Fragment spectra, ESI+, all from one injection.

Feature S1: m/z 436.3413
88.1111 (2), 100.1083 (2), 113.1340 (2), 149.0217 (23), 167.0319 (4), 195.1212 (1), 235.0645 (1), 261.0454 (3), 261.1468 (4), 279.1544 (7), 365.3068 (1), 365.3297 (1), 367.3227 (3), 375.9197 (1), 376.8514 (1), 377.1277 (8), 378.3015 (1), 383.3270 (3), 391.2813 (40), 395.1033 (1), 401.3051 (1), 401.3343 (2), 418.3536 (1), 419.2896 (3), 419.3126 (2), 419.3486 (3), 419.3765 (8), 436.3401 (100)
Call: The ion is C26H46NO4+. This scan alone may not settle the call. Elutes at 229 s.

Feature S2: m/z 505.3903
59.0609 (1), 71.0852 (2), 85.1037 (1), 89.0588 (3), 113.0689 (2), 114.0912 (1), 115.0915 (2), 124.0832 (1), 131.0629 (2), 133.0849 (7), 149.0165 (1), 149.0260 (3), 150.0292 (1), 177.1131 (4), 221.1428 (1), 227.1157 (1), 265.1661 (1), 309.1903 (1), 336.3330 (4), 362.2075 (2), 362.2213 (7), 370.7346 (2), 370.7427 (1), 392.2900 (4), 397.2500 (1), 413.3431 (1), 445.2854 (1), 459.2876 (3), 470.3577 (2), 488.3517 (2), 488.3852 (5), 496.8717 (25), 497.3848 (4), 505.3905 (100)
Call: Fragments with one fitting formula: 150.0292 C6H4N3O2+, 89.0588 C4H9O2+, 71.0852 C5H11+. Elutes at 231 s.

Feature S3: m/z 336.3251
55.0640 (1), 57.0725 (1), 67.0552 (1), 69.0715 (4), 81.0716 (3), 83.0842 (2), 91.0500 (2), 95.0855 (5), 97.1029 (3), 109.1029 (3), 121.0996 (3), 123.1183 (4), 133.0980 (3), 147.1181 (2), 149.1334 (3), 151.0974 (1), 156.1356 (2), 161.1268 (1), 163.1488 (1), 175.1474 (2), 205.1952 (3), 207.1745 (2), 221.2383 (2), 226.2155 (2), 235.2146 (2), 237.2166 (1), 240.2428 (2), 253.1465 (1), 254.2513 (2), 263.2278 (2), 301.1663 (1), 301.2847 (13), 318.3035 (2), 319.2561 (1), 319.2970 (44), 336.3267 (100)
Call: Tentative composition C22H42NO+. This scan alone may not settle the call. Elutes at 233 s.

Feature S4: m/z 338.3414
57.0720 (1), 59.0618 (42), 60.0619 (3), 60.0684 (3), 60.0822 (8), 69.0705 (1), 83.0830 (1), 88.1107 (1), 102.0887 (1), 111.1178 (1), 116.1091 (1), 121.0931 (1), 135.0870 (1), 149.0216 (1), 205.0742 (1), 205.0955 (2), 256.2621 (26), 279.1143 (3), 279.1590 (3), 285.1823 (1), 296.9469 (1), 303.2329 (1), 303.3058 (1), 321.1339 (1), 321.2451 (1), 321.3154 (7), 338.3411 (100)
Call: The ion is C22H44NO+. This scan alone may not settle the call. Elutes at 233 s.

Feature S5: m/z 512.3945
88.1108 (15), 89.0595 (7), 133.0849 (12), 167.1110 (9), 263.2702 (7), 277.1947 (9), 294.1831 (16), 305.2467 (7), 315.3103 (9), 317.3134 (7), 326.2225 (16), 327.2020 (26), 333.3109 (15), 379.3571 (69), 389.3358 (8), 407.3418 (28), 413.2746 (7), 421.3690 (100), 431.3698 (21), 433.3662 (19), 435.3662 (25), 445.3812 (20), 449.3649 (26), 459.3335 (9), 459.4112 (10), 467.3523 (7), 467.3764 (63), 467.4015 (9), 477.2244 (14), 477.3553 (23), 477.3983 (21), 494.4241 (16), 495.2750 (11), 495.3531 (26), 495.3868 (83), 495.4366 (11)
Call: The ion is C29H54NO6+. This scan alone may not settle the call. Elutes at 233 s.

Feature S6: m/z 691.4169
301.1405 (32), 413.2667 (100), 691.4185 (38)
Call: Tentative composition C40H60NaO8+. (p = 0.64). Elutes at 234 s.
Peaks:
- m/z 301.1405 C16H22NaO4+
- m/z 691.4185 precursor

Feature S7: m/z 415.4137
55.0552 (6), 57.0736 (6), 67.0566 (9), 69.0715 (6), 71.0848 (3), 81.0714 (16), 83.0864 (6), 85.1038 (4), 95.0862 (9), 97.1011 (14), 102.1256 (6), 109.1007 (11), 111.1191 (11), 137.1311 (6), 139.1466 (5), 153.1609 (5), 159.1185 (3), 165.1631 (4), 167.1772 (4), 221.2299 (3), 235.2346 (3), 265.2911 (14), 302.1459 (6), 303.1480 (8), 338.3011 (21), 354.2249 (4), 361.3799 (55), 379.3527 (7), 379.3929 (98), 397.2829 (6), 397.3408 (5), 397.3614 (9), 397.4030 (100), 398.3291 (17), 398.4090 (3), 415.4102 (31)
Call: Tentative composition C26H55O3+. This ion alone may not settle the call. (p = 0.65). Elutes at 242 s.
Peaks:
- m/z 83.0864 C6H11+
- m/z 95.0862 C7H11+
- m/z 97.1011 C7H13+
- m/z 109.1007 C8H13+
- m/z 379.3929 C26H51O+ (2 H2O lost)
- m/z 397.4030 C26H53O2+ (H2O lost)
- m/z 415.4102 precursor

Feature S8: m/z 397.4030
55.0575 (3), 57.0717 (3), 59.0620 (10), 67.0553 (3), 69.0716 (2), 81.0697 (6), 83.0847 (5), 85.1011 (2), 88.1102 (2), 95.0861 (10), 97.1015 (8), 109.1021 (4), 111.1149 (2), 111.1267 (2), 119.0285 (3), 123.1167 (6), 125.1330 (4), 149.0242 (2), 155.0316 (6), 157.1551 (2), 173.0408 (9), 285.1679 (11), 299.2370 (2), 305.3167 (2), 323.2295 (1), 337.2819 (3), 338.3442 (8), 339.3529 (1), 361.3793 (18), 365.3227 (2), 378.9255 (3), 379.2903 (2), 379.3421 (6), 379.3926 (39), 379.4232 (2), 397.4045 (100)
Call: Likely formula C26H52O2 ([M+H]+, ion C26H53O2+). Likely class: Fatty Acyls. (p = 0.70). Elutes at 245 s.
Structure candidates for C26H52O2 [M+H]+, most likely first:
- hexacosanoate, CCCCCCCCCCCCCCCCCCCCCCCCCC(=O)O, p=0.16
- 26-hydroxyhexacosan-6-one, CCCCCC(=O)CCCCCCCCCCCCCCCCCCCCO, p=0.06
- 26-hydroxy-2-hexacosanone, CC(=O)CCCCCCCCCCCCCCCCCCCCCCCCO, p=0.06
- other, p=0.72
Peaks:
- m/z 81.0697 C6H9+
- m/z 83.0847 C6H11+
- m/z 85.1011 C6H13+
- m/z 95.0861 C7H11+
- m/z 97.1015 C7H13+
- m/z 123.1167 C9H15+
- m/z 125.1330 C9H17+
- m/z 379.3926 C26H51O+ (H2O lost)
- m/z 397.4045 precursor

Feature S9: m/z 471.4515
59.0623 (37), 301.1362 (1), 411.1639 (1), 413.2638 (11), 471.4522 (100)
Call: The ion is C28H59N2O3+. This ion alone may not settle the call. Elutes at 246 s.

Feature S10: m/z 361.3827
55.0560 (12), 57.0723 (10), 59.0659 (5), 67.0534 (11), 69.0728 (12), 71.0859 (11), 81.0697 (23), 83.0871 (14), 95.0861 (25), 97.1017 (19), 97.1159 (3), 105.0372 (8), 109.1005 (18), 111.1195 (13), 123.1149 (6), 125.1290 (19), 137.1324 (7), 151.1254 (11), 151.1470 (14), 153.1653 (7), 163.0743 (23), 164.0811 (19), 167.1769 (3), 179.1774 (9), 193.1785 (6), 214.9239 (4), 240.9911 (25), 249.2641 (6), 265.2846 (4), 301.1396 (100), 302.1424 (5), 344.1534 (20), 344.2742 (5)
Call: Fragments with one fitting formula: 151.1470 C11H19+, 137.1324 C10H17+, 109.1005 C8H13+, 97.1017 C7H13+, 95.0861 C7H11+, 81.0697 C6H9+, 71.0859 C5H11+, 67.0534 C5H7+. Elutes at 247 s.

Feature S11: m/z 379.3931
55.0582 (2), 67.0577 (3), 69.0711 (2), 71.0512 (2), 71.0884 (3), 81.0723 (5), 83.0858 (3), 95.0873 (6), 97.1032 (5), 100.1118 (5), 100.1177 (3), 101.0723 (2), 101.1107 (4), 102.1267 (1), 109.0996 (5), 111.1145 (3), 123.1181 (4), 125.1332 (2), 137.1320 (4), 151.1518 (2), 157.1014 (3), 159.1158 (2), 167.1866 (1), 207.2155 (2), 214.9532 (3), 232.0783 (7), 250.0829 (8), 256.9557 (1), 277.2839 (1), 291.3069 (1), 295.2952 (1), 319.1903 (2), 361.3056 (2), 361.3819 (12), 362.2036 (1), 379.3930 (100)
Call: Tentative composition C26H51O+. This ion alone may not settle the call. Elutes at 247 s.

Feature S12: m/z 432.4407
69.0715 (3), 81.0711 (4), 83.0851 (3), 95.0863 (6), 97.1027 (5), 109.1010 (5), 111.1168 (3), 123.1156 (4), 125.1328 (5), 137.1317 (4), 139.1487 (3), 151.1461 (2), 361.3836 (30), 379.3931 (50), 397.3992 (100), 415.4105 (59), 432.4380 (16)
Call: Tentative composition C26H58NO3+. This ion alone may not settle the call. Elutes at 248 s.

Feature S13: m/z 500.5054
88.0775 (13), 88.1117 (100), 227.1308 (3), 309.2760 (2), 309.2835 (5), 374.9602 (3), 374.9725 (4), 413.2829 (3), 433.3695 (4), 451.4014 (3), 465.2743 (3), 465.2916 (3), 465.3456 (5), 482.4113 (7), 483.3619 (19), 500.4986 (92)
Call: Fragments with one fitting formula: 88.1117 C5H14N+. Candidate ion formulas, none certain: C31H66NO3+, score 0.13. Elutes at 249 s.

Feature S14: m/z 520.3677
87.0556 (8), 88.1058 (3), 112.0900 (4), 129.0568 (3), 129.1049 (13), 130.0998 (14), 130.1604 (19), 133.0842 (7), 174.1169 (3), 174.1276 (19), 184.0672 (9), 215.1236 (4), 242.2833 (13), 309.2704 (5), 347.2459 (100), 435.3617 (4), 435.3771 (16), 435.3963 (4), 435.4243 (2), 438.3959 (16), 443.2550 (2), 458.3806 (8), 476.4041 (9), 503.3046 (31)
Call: The ion is C36H46N3+. This scan alone may not settle the call. (p = 0.96). Elutes at 249 s.
Peaks:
- m/z 174.1276 C12H16N+
- m/z 242.2833 C16H36N+
- m/z 347.2459 C24H31N2+ (C12H15N lost)

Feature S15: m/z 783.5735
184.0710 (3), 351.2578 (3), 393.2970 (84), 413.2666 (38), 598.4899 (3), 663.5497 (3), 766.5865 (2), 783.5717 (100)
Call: Likely formula C46H80O8 ([M+Na]+, ion C46H80NaO8+). (p = 0.83). Elutes at 256 s.

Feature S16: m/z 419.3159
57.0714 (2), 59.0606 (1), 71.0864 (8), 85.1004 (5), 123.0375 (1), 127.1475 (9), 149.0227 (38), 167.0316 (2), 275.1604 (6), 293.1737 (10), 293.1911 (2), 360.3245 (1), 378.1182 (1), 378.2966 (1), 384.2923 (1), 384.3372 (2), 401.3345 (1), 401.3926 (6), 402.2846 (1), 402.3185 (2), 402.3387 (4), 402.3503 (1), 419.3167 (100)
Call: Tentative composition C26H43O4+. The call may need more than this one scan. (p = 0.64). Elutes at 258 s.
Structure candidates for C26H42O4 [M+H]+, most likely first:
- Diisononyl phthalate, CC(C)CCCCCCOC(=O)c1ccccc1C(=O)OCCCCCCC(C)C, p=0.21
- Bis(3,5,5-trimethylhexyl) phthalate, CC(CCOC(=O)c1ccccc1C(=O)OCCC(C)CC(C)(C)C)CC(C)(C)C, p=0.05
- other, p=0.74
Peaks:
- m/z 71.0864 C5H11+
- m/z 85.1004 C6H13+
- m/z 127.1475 C9H19+
- m/z 149.0227 C8H5O3+
- m/z 293.1737 C17H25O4+ (C9H18 lost)
- m/z 419.3167 precursor

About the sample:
Sample origin: Aedes albopictus
Sample metadata: time: 11 days post-oviposition; material: eggs; treatment: short day photoperiod (8h light:16h dark), diapause; method: QTOF positive mode
Dataset: Metabolomics Workbench ST000722 - GNPS - Metabolomics of Diapause in Aedes albopictus
Repository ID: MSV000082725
